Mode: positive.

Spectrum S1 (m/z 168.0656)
m/z: 64.1910 Int.: 0.04,
m/z: 95.5002 Int.: 0.05,
m/z: 97.3508 Int.: 0.04,
m/z: 112.0395 Int.: 0.64 C5H6NO2+ (loss of C3H4O),
m/z: 140.0344 Int.: 1.00 C6H6NO3+ (loss of C2H4),
m/z: 141.3320 Int.: 0.05,
m/z: 168.0659 Int.: 0.76 C8H10NO3+ precursor
Interpretation: Ion C8H10NO3+, likely [M+H]+ of C8H9NO3; structure open. RT 2.4 min.

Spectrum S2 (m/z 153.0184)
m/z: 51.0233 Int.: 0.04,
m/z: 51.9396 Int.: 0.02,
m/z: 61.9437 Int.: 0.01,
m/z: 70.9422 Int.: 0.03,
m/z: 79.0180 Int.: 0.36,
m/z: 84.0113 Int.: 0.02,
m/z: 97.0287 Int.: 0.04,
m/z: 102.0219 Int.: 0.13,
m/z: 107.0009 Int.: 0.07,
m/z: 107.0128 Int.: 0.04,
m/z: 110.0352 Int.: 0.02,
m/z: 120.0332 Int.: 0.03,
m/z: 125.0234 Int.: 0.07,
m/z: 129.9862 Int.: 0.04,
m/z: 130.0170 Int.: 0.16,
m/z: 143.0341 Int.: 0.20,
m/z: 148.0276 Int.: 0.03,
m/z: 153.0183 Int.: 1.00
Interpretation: [M+H-H2O]+ of C7H6O5: Gallic acid, O=C(O)c1cc(O)c(O)c(O)c1, or an isomer much like it. RT 3.1 min.

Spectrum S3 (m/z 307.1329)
m/z: 91.0543 Int.: 0.15 C7H7+,
m/z: 95.0493 Int.: 0.03 C6H7O+,
m/z: 105.0337 Int.: 0.52 C7H5O+,
m/z: 105.0701 Int.: 0.23 C8H9+,
m/z: 115.0547 Int.: 0.04 C9H7+,
m/z: 117.0701 Int.: 0.24 C9H9+,
m/z: 119.0492 Int.: 0.12 C8H7O+,
m/z: 128.0626 Int.: 0.05,
m/z: 129.0707 Int.: 0.03 C10H9+,
m/z: 131.0854 Int.: 0.04 C10H11+,
m/z: 133.0650 Int.: 0.03 C9H9O+,
m/z: 143.0856 Int.: 0.11 C11H11+,
m/z: 153.0102 Int.: 0.03,
m/z: 216.0939 Int.: 0.04,
m/z: 217.1690 Int.: 0.03,
m/z: 234.8248 Int.: 0.03,
m/z: 277.1216 Int.: 0.54,
m/z: 284.7637 Int.: 0.03,
m/z: 307.1333 Int.: 1.00 C20H19O3+ precursor
Interpretation: Ion formula C20H19O3+; adduct and structure open. RT 17.6 min.

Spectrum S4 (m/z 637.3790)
m/z: 54.0475 Int.: 0.05,
m/z: 57.0340 Int.: 0.09 C3H5O+,
m/z: 61.0287 Int.: 0.39 C2H5O2+,
m/z: 67.0542 Int.: 0.05 C5H7+,
m/z: 69.0336 Int.: 0.07 C4H5O+,
m/z: 81.0337 Int.: 0.06 C5H5O+,
m/z: 85.0285 Int.: 0.28 C4H5O2+,
m/z: 91.0388 Int.: 0.06 C3H7O3+,
m/z: 97.0287 Int.: 0.38 C5H5O2+,
m/z: 103.0388 Int.: 0.05 C4H7O3+,
m/z: 127.0387 Int.: 0.09 C6H7O3+,
m/z: 201.0758 Int.: 0.06 C9H13O5+,
m/z: 313.2739 Int.: 1.00 C19H37O3+,
m/z: 396.4783 Int.: 0.05,
m/z: 436.8582 Int.: 0.06,
m/z: 437.2733 Int.: 0.07,
m/z: 439.2963 Int.: 0.06,
m/z: 457.3175 Int.: 0.28 C25H45O7+,
m/z: 475.3291 Int.: 0.08,
m/z: 637.3781 Int.: 0.98 C31H57O13+ precursor
Interpretation: Tentative composition C31H57O13+. RT 18.1 min.

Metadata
Sample origin: Camellia sinensis
Acquired on: Thermo Q-Exactive Focus
Treatment: Liubao tea
Factory: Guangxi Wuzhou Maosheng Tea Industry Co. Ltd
Time: 6 years storage
Material: dark tea leaves
Study: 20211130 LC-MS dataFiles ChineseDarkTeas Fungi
Keywords: Chinese dark teas, fungi
Repository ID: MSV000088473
